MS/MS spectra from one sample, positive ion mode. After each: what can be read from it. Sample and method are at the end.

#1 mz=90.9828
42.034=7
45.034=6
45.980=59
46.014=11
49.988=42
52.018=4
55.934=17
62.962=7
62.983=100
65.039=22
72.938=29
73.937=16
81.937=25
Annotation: Reads as inorganic or metal-containing ion. Retention time: 13 s.

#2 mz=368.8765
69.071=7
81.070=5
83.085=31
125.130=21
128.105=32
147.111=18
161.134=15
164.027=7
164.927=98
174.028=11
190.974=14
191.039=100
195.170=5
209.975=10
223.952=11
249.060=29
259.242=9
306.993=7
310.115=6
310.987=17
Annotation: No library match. Formula: undetermined. Fragments with one fitting formula: 83.085 C6H11+, 81.070 C6H9+. Retention time: 42 s.

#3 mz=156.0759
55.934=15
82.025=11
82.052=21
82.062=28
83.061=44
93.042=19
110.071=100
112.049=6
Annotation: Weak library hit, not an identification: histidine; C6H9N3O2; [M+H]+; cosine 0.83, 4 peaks. Tentative formulas, best first: C6H10N3O2+ 0.21. Neutral losses: CH2O2 to 110.071. Fragments with one fitting formula: 110.071 C5H8N3+, 83.061 C4H7N2+. Retention time: 43 s.

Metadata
Organism or sample type: Homo sapiens
MS platform: 6545 Q-TOF LC/MS
Study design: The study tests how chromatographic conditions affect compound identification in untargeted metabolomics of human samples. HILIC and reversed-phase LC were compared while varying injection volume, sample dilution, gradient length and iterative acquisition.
This injection: method: reversed-phase LC; dose: 5 uL injection
Data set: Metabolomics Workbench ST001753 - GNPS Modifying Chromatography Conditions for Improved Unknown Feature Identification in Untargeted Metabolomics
